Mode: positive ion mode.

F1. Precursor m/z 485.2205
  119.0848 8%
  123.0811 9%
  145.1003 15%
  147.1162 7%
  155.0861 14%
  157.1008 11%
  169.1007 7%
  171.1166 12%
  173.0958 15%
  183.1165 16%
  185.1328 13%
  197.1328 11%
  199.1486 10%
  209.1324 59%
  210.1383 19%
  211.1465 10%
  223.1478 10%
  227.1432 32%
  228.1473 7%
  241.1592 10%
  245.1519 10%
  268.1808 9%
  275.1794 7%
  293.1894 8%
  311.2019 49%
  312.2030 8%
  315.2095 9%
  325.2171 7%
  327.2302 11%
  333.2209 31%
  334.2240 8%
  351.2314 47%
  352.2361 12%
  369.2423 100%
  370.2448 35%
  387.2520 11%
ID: C24H37O8S+; most likely C24H36O8S as [M+H]+. No structure assigned. Class: Steroids and steroid derivatives. (p = 0.74). Retention time: 4.9 min.

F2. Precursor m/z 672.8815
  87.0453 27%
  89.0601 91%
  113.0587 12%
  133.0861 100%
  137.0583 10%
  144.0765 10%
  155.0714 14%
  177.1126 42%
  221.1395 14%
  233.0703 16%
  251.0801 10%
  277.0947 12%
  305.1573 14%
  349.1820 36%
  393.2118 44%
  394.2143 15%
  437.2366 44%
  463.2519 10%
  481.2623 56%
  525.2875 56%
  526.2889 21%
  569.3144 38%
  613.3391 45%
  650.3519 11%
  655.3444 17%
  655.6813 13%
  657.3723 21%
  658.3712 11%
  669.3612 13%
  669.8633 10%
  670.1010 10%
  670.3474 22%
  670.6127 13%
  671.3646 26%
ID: Small ions: 155.0714 C8H11O3+, 144.0765 C5H10N3O2+, 89.0601 C4H9O2+, 87.0453 C4H7O2+. Retention time: 4.9 min.

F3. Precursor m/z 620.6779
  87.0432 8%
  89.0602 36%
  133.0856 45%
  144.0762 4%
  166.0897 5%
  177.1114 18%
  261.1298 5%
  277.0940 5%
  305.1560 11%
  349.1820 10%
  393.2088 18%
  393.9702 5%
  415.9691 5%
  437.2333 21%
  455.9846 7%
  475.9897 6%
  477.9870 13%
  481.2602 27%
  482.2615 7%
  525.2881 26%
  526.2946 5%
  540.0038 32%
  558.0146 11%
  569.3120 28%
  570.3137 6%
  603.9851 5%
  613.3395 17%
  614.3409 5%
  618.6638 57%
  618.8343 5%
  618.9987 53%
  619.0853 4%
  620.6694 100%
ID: Small ions: 144.0762 C5H10N3O2+, 89.0602 C4H9O2+, 87.0432 C4H7O2+. Retention time: 4.8 min.

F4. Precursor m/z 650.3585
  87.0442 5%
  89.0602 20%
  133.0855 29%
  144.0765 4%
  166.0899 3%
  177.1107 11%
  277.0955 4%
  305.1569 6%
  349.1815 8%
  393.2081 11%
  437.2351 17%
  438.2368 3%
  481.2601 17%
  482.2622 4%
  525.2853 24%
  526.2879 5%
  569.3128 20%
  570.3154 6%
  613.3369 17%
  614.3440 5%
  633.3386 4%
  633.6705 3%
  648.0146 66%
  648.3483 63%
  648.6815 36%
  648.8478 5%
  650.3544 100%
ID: Small ions: 144.0765 C5H10N3O2+, 89.0602 C4H9O2+, 87.0442 C4H7O2+. Retention time: 4.8 min.

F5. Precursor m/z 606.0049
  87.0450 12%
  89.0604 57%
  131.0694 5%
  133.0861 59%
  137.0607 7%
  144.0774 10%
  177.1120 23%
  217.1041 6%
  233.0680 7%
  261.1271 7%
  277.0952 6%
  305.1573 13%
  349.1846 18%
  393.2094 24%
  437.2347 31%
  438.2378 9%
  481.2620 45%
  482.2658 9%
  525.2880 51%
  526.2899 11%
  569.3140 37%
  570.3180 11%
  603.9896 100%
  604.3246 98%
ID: Small ions: 89.0604 C4H9O2+, 87.0450 C4H7O2+. Retention time: 4.8 min.

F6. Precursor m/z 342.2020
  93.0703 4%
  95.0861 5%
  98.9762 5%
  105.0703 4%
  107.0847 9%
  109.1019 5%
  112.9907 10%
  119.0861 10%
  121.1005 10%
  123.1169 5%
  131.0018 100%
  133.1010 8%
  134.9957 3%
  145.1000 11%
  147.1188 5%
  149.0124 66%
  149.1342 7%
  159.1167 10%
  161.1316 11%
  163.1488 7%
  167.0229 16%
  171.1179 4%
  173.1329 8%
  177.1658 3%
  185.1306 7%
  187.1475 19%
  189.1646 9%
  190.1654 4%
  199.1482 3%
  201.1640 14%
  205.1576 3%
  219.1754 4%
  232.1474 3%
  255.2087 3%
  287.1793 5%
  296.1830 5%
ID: Small ions: 173.1329 C13H17+, 163.1488 C12H19+, 159.1167 C12H15+, 123.1169 C9H15+, 119.0861 C9H11+. Retention time: 5.3 min.

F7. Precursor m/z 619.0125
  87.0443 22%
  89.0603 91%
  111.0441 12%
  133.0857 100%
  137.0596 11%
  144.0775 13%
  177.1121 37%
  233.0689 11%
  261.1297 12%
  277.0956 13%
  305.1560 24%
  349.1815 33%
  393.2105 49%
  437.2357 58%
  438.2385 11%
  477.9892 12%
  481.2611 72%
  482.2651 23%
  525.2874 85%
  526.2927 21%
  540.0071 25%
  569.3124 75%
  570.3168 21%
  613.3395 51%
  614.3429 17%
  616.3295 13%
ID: Small ions: 89.0603 C4H9O2+, 87.0443 C4H7O2+. Retention time: 4.8 min.

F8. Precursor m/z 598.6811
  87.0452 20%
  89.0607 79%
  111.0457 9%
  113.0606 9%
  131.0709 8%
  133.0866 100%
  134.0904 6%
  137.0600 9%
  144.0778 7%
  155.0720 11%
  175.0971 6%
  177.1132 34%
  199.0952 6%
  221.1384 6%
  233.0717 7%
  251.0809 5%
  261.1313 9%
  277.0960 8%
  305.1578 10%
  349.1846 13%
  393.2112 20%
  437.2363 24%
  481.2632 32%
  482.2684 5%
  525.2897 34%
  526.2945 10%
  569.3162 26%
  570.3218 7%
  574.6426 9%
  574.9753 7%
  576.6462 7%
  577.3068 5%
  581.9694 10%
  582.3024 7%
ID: Small ions: 131.0709 C6H11O3+, 113.0606 C6H9O2+, 89.0607 C4H9O2+, 87.0452 C4H7O2+. Retention time: 4.8 min.

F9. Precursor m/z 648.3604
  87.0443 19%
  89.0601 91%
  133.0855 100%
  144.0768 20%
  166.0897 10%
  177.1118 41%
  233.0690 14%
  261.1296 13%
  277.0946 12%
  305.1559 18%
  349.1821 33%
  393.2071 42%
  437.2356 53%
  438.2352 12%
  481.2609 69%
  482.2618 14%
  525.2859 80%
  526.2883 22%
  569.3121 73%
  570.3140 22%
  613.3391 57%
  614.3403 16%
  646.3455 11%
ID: Small ions: 89.0601 C4H9O2+, 87.0443 C4H7O2+. Retention time: 4.8 min.

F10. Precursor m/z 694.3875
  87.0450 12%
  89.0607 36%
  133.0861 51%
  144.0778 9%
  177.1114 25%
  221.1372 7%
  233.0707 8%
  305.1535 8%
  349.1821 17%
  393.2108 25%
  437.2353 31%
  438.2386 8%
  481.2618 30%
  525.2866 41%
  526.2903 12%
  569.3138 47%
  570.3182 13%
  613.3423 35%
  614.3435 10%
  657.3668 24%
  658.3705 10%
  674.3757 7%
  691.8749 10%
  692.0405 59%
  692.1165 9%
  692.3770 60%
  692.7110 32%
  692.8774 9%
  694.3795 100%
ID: Small ions: 89.0607 C4H9O2+, 87.0450 C4H7O2+. Retention time: 4.9 min.

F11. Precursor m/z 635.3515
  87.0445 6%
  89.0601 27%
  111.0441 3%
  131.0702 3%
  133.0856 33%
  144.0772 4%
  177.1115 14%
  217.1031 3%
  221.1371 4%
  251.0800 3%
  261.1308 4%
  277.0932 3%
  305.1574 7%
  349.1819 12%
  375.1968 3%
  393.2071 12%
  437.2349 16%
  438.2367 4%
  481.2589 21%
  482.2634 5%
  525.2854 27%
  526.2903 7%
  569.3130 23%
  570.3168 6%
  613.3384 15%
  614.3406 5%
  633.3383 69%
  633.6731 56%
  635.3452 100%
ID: Small ions: 89.0601 C4H9O2+, 87.0445 C4H7O2+. Retention time: 4.8 min.

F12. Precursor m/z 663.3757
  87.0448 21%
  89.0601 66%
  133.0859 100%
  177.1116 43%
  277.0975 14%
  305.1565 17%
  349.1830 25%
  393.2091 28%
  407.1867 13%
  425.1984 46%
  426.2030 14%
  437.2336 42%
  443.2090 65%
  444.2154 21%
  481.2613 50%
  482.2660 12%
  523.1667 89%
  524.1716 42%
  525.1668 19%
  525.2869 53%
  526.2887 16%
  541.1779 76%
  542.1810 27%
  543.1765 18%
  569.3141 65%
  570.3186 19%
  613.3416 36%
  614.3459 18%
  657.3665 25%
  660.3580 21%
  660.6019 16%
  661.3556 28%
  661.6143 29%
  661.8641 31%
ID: Small ions: 89.0601 C4H9O2+, 87.0448 C4H7O2+. Retention time: 4.9 min.

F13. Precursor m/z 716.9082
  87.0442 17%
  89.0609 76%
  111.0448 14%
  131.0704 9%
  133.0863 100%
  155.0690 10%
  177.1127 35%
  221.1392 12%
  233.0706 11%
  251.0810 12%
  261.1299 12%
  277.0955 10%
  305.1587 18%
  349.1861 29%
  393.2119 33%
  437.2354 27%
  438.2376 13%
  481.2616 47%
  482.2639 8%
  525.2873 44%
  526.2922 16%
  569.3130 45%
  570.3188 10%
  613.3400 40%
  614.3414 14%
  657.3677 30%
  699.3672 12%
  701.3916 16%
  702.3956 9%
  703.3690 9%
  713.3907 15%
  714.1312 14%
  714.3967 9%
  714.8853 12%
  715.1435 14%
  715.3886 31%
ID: Small ions: 111.0448 C6H7O2+, 89.0609 C4H9O2+, 87.0442 C4H7O2+. Retention time: 4.9 min.

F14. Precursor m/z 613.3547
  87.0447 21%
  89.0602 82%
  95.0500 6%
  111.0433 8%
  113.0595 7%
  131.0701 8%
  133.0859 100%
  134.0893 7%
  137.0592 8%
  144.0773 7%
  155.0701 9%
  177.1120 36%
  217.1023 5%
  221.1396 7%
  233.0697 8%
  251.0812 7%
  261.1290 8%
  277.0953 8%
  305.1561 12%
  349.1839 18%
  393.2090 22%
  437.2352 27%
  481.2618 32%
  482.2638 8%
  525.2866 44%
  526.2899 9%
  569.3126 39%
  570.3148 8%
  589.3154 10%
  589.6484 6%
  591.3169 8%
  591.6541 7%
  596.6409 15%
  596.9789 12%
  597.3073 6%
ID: Small ions: 95.0500 C6H7O+, 89.0602 C4H9O2+, 87.0447 C4H7O2+. Retention time: 4.8 min.

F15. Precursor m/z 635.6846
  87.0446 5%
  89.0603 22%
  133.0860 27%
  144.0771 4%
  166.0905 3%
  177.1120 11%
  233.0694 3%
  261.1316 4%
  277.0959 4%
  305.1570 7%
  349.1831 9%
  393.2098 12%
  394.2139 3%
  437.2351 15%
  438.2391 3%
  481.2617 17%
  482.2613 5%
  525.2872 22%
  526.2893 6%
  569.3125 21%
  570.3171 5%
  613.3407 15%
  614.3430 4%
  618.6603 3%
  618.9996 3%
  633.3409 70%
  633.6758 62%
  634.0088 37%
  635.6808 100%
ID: Small ions: 89.0603 C4H9O2+, 87.0446 C4H7O2+. Retention time: 4.8 min.

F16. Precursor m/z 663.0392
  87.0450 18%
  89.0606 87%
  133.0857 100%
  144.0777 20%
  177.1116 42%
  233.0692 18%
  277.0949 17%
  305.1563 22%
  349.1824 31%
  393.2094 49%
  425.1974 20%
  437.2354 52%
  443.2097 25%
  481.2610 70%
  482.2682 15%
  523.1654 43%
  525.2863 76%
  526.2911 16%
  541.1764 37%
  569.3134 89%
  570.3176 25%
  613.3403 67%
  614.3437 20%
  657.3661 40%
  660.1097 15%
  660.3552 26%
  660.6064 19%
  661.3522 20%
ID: Small ions: 89.0606 C4H9O2+, 87.0450 C4H7O2+. Retention time: 4.9 min.

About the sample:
Species: Mus musculus
MS platform: maXis
Preparation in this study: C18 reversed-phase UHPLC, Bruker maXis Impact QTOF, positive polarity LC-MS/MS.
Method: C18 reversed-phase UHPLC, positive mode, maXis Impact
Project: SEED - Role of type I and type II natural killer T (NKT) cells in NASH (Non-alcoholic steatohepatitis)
